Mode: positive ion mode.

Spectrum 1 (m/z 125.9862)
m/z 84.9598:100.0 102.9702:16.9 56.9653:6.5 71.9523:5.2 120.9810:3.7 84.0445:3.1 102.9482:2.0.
Likely calcium adduct ion: CaC3H4NO2+. It comes off at 288 s.

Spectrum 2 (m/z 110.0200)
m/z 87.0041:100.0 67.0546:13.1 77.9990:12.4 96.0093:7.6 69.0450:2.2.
Likely magnesium adduct ion: MgC2H4N3O+. A better scan would help confirm this. It comes off at 289 s.

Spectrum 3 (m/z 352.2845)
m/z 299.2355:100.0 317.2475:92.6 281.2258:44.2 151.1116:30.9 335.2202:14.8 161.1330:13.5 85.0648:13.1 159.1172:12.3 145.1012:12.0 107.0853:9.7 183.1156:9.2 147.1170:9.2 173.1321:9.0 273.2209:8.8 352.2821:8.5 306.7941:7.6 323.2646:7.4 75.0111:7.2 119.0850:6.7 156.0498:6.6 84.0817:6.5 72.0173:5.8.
Ion formula C21H38NO3+; adduct and structure open. Class: Steroids and steroid derivatives. It comes off at 289 s.
Assigned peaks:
- m/z 352.2821 C21H38NO3+ (precursor)
- m/z 317.2475 C21H33O2+
- m/z 281.2258 C21H29+
- m/z 273.2209 C19H29O+
- m/z 173.1321 C13H17+
- m/z 161.1330 C12H17+
- m/z 159.1172 C12H15+
- m/z 151.1116 C10H15O+
- m/z 147.1170 C11H15+
- m/z 145.1012 C11H13+
- m/z 119.0850 C9H11+
- m/z 107.0853 C8H11+
- m/z 85.0648 C5H9O+
Ranked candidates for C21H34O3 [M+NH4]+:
- CC(=O)C1CCC2C3CC(O)C4CC(O)CCC4(C)C3CCC12C: 30%
- 5alpha-pregnan-3alpha,11beta-diol-20-one, CC(=O)C1CCC2C3CCC4CC(O)CCC4(C)C3C(O)CC12C: 23%
- 3alpha,12alpha-Dihydroxy-5beta-pregnan-20-one, CC(=O)C1CCC2C3CCC4CC(O)CCC4(C)C3CC(O)C12C: 5%
- 3beta,14beta-dihydroxy-5beta-pregnane-20-one, CC(=O)C1CCC2(O)C3CCC4CC(O)CCC4(C)C3CCC12C: 3%
- CC(=O)C1CCC2C3C(O)CC4CC(O)CCC4(C)C3CCC12C: 3%
- other: 36%

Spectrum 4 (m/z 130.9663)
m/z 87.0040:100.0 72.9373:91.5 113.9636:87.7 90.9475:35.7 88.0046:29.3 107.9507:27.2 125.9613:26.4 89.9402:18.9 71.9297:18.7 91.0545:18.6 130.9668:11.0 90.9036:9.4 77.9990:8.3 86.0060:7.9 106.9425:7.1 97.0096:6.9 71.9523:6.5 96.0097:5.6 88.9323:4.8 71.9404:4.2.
Likely inorganic or metal-containing ion. It comes off at 290 s.

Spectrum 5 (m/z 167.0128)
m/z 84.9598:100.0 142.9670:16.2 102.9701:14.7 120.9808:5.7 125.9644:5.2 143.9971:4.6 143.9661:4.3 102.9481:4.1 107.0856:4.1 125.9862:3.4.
Likely inorganic or metal-containing ion. It comes off at 290 s.

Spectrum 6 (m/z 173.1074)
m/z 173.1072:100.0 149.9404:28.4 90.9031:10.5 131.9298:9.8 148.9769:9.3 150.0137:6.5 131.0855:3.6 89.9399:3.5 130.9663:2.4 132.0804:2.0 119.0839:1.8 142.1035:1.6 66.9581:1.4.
Likely inorganic or metal-containing ion. It comes off at 300 s.

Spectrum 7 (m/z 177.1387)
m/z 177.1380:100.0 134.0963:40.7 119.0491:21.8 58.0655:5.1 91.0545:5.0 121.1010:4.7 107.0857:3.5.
Ion C11H17N2+, likely [M+H]+ of C11H16N2; structure open. It comes off at 300 s.
Assigned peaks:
- m/z 177.1380 C11H17N2+ (precursor)
- m/z 134.0963 C9H12N+
- m/z 121.1010 C9H13+
- m/z 107.0857 C8H11+
- m/z 91.0545 C7H7+
- m/z 58.0655 C3H8N+
Ranked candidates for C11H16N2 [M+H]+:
- 1-(3-Methylphenyl)piperazine, Cc1cccc(N2CCNCC2)c1: 20%
- 1-(4-methylphenyl)piperazine, Cc1ccc(N2CCNCC2)cc1: 5%
- Ortho-Methylphenylpiperazine, Cc1ccccc1N1CCNCC1: 3%
- 1-methyl-3-phenylpiperazine, CN1CCNC(c2ccccc2)C1: 3%
- other: 69%

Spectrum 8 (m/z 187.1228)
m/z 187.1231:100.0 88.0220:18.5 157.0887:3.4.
Best ion formula, uncertain: C12H15N2+. A better scan would help confirm this. It comes off at 300 s.

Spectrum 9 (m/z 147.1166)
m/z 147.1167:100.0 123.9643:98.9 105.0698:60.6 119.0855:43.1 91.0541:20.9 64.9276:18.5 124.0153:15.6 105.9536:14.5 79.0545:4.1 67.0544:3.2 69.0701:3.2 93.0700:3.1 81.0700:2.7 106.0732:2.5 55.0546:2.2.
Best ion formula, uncertain: C11H15+. It comes off at 305 s.

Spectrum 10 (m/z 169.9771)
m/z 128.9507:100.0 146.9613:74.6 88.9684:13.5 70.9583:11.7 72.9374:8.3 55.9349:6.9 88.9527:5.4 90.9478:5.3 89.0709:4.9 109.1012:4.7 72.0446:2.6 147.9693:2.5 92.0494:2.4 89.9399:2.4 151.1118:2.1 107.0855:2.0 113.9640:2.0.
Likely inorganic or metal-containing ion. It comes off at 307 s.

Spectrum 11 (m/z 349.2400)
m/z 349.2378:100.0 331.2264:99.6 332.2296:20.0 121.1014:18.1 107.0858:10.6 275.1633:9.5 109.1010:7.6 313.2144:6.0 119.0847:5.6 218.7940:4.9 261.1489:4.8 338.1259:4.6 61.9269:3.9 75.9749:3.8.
By mass alone: 121.1014 C9H13+, 109.1010 C8H13+, 107.0858 C8H11+. No confident formula. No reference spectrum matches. It comes off at 309 s.

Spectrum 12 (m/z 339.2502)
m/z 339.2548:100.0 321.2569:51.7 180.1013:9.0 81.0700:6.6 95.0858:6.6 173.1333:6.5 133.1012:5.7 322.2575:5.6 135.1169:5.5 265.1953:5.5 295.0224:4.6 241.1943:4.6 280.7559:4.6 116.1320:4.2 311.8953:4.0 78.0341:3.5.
By mass alone: 135.1169 C10H15+, 133.1012 C10H13+, 95.0858 C7H11+, 81.0700 C6H9+, 78.0341 C5H4N+. No confident formula. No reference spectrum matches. It comes off at 310 s.

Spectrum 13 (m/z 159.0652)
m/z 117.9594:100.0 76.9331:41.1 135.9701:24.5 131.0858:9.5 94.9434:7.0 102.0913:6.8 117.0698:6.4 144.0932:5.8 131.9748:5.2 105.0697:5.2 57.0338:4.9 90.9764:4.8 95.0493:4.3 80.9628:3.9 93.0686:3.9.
Likely inorganic or metal-containing ion. A better scan would help confirm this. It comes off at 313 s.

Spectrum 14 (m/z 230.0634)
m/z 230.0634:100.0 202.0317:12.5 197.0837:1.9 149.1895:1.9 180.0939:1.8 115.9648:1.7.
Ion C13H12NOS+, likely [M+H]+ of C13H11NOS; structure open. It comes off at 314 s.
Assigned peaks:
- m/z 230.0634 C13H12NOS+ (precursor)
- m/z 202.0317 C11H8NOS+
- m/z 197.0837 C13H11NO+•
Ranked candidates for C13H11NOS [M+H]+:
- 6-(1H-indol-3-yl)-2,3-dihydrothiopyran-4-one, O=C1C=C(c2c[nH]c3ccccc23)SCC1: 7%
- 7-ethoxybenzo[f][1,3]benzothiazole, CCOc1ccc2cc3ncsc3cc2c1: 3%
- other: 90%

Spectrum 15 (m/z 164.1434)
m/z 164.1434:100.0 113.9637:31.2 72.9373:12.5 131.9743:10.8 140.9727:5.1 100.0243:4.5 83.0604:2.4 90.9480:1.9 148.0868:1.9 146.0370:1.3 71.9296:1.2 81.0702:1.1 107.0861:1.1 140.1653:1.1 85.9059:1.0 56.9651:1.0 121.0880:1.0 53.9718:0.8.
Ion formula C11H18N+; adduct and structure open. Another ion of the same compound would help confirm this. It comes off at 316 s.

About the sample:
Source: Rattus
Instrument: Q Exactive
Preparation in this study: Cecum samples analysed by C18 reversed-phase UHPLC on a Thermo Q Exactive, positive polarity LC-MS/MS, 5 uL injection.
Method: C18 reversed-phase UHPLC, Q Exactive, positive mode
Material: cecum
Title: SEED - Rat Cecum
